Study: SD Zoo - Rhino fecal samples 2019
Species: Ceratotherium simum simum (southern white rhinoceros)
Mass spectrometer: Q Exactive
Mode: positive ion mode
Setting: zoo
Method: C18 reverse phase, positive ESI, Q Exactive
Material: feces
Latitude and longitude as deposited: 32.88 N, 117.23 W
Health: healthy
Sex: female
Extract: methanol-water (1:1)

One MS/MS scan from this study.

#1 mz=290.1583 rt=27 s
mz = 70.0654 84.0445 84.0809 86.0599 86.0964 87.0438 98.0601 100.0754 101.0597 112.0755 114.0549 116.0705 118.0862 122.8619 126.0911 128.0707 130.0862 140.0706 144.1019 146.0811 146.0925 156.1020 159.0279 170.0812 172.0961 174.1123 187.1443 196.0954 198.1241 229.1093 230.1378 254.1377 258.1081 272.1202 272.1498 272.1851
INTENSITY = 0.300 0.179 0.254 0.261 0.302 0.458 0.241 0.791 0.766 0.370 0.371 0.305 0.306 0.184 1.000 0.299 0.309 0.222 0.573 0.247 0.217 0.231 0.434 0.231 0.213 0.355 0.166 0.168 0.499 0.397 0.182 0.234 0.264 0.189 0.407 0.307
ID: Precursor loses 2 H2O to 254.1377, C2H4O2 to 230.1378. By mass alone: 174.1123 C8H16NO3+, 170.0812 C8H12NO3+, 156.1020 C8H14NO2+, 146.0925 C5H12N3O2+, 146.0811 C6H12NO3+, 144.1019 C7H14NO2+, 140.0706 C7H10NO2+, 130.0862 C6H12NO2+, 128.0707 C6H10NO2+, 126.0911 C7H12NO+, 118.0862 C5H12NO2+, 116.0705 C5H10NO2+, 114.0549 C5H8NO2+, 112.0755 C6H10NO+, 101.0597 C5H9O2+, 100.0754 C5H10NO+, 98.0601 C5H8NO+, 87.0438 C4H7O2+, 86.0964 C5H12N+, 86.0599 C4H8NO+, 84.0809 C5H10N+, 84.0445 C4H6NO+, 70.0654 C4H8N+. Often a marker: 86.0964 (leucine or isoleucine immonium), 84.0809 (lysine or pipecolate immonium), 84.0445 (glutamate or glutamine fragment); isomers are possible. Candidate ion formulas, none certain: C12H21N5NaO2+ 0.09. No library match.
